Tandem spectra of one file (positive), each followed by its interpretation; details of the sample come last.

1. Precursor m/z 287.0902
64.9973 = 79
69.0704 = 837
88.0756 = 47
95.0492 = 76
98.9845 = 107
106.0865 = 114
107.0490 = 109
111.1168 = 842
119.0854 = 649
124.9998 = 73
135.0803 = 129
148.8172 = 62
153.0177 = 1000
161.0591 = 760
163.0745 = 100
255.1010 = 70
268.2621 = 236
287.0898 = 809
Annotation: Likely isosakuranetin, COc1ccc(C2CC(=O)c3c(O)cc(O)cc3O2)cc1 (C16H14O5, [M+H]+). Likely class: Flavonoids. (p = 0.87). Elutes at 8.1 min.
Chance of each structure for C16H14O5 [M+H]+: isosakuranetin, COc1ccc(C2CC(=O)c3c(O)cc(O)cc3O2)cc1, p=0.87 | not listed, p=0.13
Assigned peaks: 287.0898 precursor | 163.0745 C10H11O2+ (C6H4O3 lost) | 161.0591 C10H9O2+ (C6H6O3 lost) | 153.0177 C7H5O4+ (C9H10O lost) | 135.0803 C9H11O+ (C7H4O4 lost) | 119.0854 C9H11+ (C7H4O5 lost) | 107.0490 C7H7O+ from *c1ccc(OC)cc1 | 95.0492 C6H7O+ (C10H8O4 lost) | 69.0704 C5H9+

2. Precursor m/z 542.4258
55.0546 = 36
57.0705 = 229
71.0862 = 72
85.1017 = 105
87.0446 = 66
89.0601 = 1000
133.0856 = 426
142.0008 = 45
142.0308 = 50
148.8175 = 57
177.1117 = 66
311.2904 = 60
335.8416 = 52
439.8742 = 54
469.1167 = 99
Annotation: Tentatively CCCCCCCCCCCOCCOCCOCCOCCOCCOCCOCCOCCO or a related isomer (C27H56O9, [M+NH4]+). Likely class: Organooxygen compounds. (p = 0.58). Elutes at 9.7 min.
Chance of each structure for C27H56O9 [M+NH4]+: CCCCCCCCCCCOCCOCCOCCOCCOCCOCCOCCOCCO, p=0.58 | not listed, p=0.42
Assigned peaks: 177.1117 C8H17O4+ | 133.0856 C6H13O3+ | 89.0601 C4H9O2+ | 87.0446 C4H7O2+ | 85.1017 C6H13+ | 71.0862 C5H11+ | 57.0705 C4H9+

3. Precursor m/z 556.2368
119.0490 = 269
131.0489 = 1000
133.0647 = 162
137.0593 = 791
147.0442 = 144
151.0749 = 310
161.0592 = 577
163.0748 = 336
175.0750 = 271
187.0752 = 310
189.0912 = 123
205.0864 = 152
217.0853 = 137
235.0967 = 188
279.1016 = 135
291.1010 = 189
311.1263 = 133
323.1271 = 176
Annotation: Tentatively COc1cc(C(OC2OC(CO)C(O)C(O)C2O)C(CO)Oc2ccc(C=CCO)cc2OC)ccc1O or a related isomer (C26H34O12, [M+NH4]+). (p = 0.53). Elutes at 7.2 min.
Chance of each structure for C26H34O12 [M+NH4]+: Citrusin A, COc1cc(C=CCO)ccc1OC(CO)C(O)c1ccc(OC2OC(CO)C(O)C(O)C2O)c(OC)c1, p=0.30 | COc1ccc(C(OC2OC(CO)C(O)C(O)C2O)C(CO)Oc2ccc(C=CCO)cc2OC)cc1O, p=0.13 | COc1cc(C(OC2OC(CO)C(O)C(O)C2O)C(CO)Oc2ccc(C=CCO)cc2OC)ccc1O, p=0.11 | COc1cc(C(O)C(CO)Oc2ccc(C=CCOC3OC(CO)C(O)C(O)C3O)cc2OC)ccc1O, p=0.07 | COc1cc(C(O)C(COC2OC(CO)C(O)C(O)C2O)Oc2ccc(C=CCO)cc2OC)ccc1O, p=0.07 | not listed, p=0.32
Assigned peaks: 291.1010 C19H15O3+ | 279.1016 C18H15O3+ | 235.0967 C13H15O4+ | 217.0853 C13H13O3+ | 205.0864 C12H13O3+ | 189.0912 C12H13O2+ | 187.0752 C12H11O2+ | 175.0750 C11H11O2+ | 163.0748 C10H11O2+ | 161.0592 C10H9O2+ | 151.0749 C9H11O2+ | 147.0442 C9H7O2+ | 137.0593 C8H9O2+ | 133.0647 C9H9O+ | 131.0489 C9H7O+ | 119.0490 C8H7O+

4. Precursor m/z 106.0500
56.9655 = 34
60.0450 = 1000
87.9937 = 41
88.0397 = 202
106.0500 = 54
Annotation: Likely SERINE, NC(CO)C(=O)O (C3H7NO3, [M+H]+). Likely class: Carboxylic acids and derivatives. (p = 0.83). Elutes at 1.4 min.
Chance of each structure for C3H7NO3 [M+H]+: SERINE, NC(CO)C(=O)O, p=0.83 | not listed, p=0.17
Assigned peaks: 106.0500 precursor | 88.0397 C3H6NO2+ (H2O lost) | 60.0450 C2H6NO+ (CH2O2 lost)

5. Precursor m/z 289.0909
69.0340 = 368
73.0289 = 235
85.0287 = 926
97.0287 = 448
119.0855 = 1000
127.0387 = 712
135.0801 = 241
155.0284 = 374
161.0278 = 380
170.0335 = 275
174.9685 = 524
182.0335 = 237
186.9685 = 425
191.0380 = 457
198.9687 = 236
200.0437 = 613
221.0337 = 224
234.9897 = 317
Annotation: Ion formula probably C12H17O8+. This scan alone may not settle the call. Elutes at 1.5 min.

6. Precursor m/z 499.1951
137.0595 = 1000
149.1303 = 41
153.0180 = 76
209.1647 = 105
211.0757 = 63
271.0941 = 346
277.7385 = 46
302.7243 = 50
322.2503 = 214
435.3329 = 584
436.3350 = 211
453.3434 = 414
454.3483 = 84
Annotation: Ion formula probably C25H32NaO9+. Another ion of the same compound would help confirm this. Some main peaks are unassigned, so the spectrum may be mixed. Elutes at 7.5 min.

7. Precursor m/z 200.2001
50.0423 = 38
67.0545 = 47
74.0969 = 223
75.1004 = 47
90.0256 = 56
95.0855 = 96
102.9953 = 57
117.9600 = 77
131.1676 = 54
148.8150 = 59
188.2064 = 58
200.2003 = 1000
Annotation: Ion C12H26NO+, likely [M+H]+ of C12H25NO; structure open. Elutes at 12.6 min.

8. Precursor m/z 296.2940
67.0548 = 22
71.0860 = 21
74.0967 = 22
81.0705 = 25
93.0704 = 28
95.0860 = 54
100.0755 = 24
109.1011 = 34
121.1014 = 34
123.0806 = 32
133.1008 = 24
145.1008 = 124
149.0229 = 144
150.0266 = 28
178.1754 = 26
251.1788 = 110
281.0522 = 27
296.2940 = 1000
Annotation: Ion formula probably C19H38NO+. This spectrum alone may not be enough to confirm it. Elutes at 9.1 min.

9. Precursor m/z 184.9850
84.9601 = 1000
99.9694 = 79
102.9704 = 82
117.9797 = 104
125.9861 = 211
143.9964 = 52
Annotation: Likely inorganic or metal-containing ion. (p = 0.80). Elutes at 1.1 min.

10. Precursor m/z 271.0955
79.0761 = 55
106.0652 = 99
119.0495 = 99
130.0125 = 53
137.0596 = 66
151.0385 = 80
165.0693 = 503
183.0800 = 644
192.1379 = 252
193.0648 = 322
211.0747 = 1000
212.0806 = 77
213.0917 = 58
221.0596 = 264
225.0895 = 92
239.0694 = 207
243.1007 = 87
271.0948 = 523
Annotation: Tentatively COc1cc(C=Cc2ccc(O)c(C=O)c2)ccc1O or a related isomer (C16H14O4, [M+H]+). (p = 0.50). Elutes at 7.6 min.
Chance of each structure for C16H14O4 [M+H]+: COc1cc(C=Cc2ccc(O)c(C=O)c2)ccc1O, p=0.34 | COc1cc(C=Cc2ccc(O)cc2)cc(C=O)c1O (in silico), p=0.03 | not listed, p=0.63
Assigned peaks: 271.0948 precursor | 243.1007 C15H15O3+ (CO lost) | 239.0694 C15H11O3+ (CH4O lost) | 225.0895 C15H13O2+ (CH2O2 lost) | 221.0596 C15H9O2+ (CH6O2 lost) | 213.0917 C14H13O2+ (C2H2O2 lost) | 211.0747 C14H11O2+ (C2H4O2 lost) | 193.0648 C14H9O+ (C2H6O3 lost) | 183.0800 C13H11O+ (C3H4O3 lost) | 165.0693 C13H9+ (C3H6O4 lost) | 151.0385 C8H7O3+ (C8H8O lost) | 137.0596 C8H9O2+ (C8H6O2 lost) | 119.0495 C8H7O+ (C8H8O3 lost)

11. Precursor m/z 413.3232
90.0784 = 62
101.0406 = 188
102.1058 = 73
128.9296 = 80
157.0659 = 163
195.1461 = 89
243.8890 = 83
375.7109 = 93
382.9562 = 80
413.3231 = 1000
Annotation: Ion formula probably C22H46NaO5+. Another ion of the same compound would help confirm this. Elutes at 11.3 min.

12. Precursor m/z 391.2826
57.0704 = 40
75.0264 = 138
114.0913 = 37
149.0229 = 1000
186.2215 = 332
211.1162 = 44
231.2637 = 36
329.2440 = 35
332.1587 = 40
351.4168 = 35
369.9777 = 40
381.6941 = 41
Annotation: Tentatively Dioctyl Phthalate, CCCCCCCCOC(=O)c1ccccc1C(=O)OCCCCCCCC or a related isomer (C24H38O4, [M+H]+). Likely class: Benzene and substituted derivatives. (p = 0.60). Elutes at 13.7 min.
Chance of each structure for C24H38O4 [M+H]+: Dioctyl Phthalate, CCCCCCCCOC(=O)c1ccccc1C(=O)OCCCCCCCC, p=0.09 | Di-n-2-propylpentylphthalate, CCCC(CCC)COC(=O)c1ccccc1C(=O)OCC(CCC)CCC, p=0.05 | not listed, p=0.86
Assigned peaks: 149.0229 C8H5O3+ | 57.0704 C4H9+

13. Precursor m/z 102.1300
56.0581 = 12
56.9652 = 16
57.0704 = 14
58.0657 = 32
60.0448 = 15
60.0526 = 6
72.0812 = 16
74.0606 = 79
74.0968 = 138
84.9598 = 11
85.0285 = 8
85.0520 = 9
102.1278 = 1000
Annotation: Ion C6H16N+, likely [M+H]+ of C6H15N; structure open. Likely class: Organonitrogen compounds. (p = 0.89). Elutes at 6.9 min.
Chance of each structure for C6H15N [M+H]+: Triethylamine, CCN(CC)CC, p=0.14 | hexylamine, CCCCCCN, p=0.09 | methanidyl(pentan-2-yl)azanium, [CH2-][NH2+]C(C)CCC, p=0.06 | not listed, p=0.71
Assigned peaks: 102.1278 precursor | 74.0968 C4H12N+ (C2H4 lost) | 72.0812 C4H10N+ (C2H6 lost) | 58.0657 C3H8N+ (C3H8 lost) | 57.0704 C4H9+ (C2H7N lost)

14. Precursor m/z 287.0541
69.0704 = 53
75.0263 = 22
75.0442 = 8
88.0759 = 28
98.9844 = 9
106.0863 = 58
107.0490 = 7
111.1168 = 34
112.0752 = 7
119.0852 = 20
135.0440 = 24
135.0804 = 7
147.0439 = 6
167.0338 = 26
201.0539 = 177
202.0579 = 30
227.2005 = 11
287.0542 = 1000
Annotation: Ion formula probably C15H11O6+. Elutes at 9.0 min.

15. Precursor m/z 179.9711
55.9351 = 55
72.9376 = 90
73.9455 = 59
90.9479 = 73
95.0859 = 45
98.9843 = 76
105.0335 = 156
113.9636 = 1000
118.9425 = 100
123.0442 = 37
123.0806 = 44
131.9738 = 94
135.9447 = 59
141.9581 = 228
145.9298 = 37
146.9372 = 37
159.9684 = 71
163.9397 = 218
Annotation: Likely inorganic or metal-containing ion. (p = 0.80). Elutes at 5.5 min.

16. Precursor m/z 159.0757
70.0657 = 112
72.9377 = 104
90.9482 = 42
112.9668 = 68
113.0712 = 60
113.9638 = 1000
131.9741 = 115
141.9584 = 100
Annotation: Ion formula probably C6H11N2O3+. Some main peaks are unassigned, so the spectrum may be mixed. Elutes at 1.5 min.

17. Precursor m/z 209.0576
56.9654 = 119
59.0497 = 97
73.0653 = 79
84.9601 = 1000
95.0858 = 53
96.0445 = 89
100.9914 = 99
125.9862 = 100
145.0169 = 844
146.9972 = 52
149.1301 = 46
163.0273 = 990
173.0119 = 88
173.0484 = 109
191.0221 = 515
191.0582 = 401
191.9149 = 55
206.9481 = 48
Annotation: Fragments with one fitting formula: 95.0858 C7H11+, 73.0653 C4H9O+, 59.0497 C3H7O+. No confident formula. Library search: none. Elutes at 1.2 min.

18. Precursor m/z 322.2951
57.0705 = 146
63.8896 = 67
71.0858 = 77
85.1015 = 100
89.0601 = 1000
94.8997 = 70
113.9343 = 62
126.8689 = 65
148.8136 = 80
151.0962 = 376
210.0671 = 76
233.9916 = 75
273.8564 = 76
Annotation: Tentatively 2-[2-(2-undecoxyethoxy)ethoxy]ethanol, CCCCCCCCCCCOCCOCCOCCO or a related isomer (C17H36O4, [M+NH4]+). Likely class: Organooxygen compounds. (p = 0.69). Elutes at 9.9 min.
Chance of each structure for C17H36O4 [M+NH4]+: 2-[2-(2-undecoxyethoxy)ethoxy]ethanol, CCCCCCCCCCCOCCOCCOCCO, p=0.69 | not listed, p=0.31
Assigned peaks: 151.0962 C6H15O4+ (C11H25N lost) | 85.1015 C6H13+ | 71.0858 C5H11+ | 57.0705 C4H9+

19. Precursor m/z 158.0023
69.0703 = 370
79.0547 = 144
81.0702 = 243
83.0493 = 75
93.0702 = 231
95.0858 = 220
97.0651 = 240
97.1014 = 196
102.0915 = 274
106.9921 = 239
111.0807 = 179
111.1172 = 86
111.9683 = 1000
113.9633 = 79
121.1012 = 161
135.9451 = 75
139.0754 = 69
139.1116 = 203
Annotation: No confident formula. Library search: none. Elutes at 5.4 min.

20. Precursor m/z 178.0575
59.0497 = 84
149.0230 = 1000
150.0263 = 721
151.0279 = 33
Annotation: Neutral losses: C2H4 to 150.0263. Fragments with one fitting formula: 59.0497 C3H7O+. No confident formula. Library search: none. Elutes at 10.7 min.

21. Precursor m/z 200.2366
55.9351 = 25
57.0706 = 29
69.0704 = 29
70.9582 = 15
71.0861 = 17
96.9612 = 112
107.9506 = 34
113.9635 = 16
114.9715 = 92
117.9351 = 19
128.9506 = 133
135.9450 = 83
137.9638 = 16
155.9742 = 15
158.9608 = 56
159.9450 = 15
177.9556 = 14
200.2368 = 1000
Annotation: Ion formula probably C13H30N+. This spectrum alone may not be enough to confirm it. Elutes at 8.0 min.

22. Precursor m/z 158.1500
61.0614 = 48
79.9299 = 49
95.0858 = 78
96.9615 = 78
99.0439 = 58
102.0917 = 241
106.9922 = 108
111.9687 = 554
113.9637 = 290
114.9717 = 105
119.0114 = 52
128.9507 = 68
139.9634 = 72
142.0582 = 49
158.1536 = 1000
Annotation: No confident formula. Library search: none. Elutes at 2.7 min.

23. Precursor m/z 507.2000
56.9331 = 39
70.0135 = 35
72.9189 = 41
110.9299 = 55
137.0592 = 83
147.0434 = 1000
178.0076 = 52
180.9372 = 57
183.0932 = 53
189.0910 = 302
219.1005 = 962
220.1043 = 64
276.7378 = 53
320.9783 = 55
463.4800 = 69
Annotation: Tentatively Lariciresinol p-coumarate, COc1cc(CC2COC(c3ccc(O)c(OC)c3)C2COC(=O)C=Cc2ccc(O)cc2)ccc1O or a related isomer (C29H30O8, [M+H]+). (p = 0.60). Elutes at 8.8 min.
Chance of each structure for C29H30O8 [M+H]+: Lariciresinol p-coumarate, COc1cc(CC2COC(c3ccc(O)c(OC)c3)C2COC(=O)C=Cc2ccc(O)cc2)ccc1O, p=0.20 | COc1cc(C2c3cc(O)c(OC)cc3CC(CO)C2COC(=O)C=Cc2ccc(O)cc2)ccc1O, p=0.05 | COc1cc(C2c3cc(O)c(OC)cc3CC(COC(=O)C=Cc3ccc(O)cc3)C2CO)ccc1O (in silico), p=0.03 | not listed, p=0.72
Assigned peaks: 219.1005 C13H15O3+ | 189.0910 C12H13O2+ | 147.0434 C9H7O2+ | 137.0592 C8H9O2+

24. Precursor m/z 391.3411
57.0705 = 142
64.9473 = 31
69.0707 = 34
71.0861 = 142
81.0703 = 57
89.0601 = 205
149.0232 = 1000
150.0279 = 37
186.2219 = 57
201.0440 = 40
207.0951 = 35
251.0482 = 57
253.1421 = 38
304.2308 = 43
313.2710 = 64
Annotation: Ion formula probably C22H47O5+. Elutes at 11.2 min.

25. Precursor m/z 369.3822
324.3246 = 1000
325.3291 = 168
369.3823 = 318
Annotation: Ion C23H49N2O+, likely [M+H]+ of C23H48N2O; structure open. (p = 0.74). Elutes at 8.5 min.
Chance of each structure for C23H48N2O [M+H]+: Stearamidopropyl dimethylamine, CCCCCCCCCCCCCCCCCC(=O)NCCCN(C)C, p=0.49 | N-[3-(dimethylamino)propyl]-16-methylheptadecanamide, CC(C)CCCCCCCCCCCCCCC(=O)NCCCN(C)C, p=0.17 | N-[1-(dimethylamino)propan-2-yl]octadecanamide, CCCCCCCCCCCCCCCCCC(=O)NC(C)CN(C)C, p=0.08 | not listed, p=0.26
Assigned peaks: 369.3823 precursor | 324.3246 C21H42NO+ (C2H7N lost)

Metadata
Listed for the study as a whole: Bacteria, Fungi
Instrument: Q Exactive Plus
Study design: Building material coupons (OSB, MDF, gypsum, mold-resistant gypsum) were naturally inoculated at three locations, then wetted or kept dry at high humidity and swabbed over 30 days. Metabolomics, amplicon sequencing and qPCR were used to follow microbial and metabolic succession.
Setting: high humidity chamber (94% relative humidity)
Material: building material coupon swab
Title: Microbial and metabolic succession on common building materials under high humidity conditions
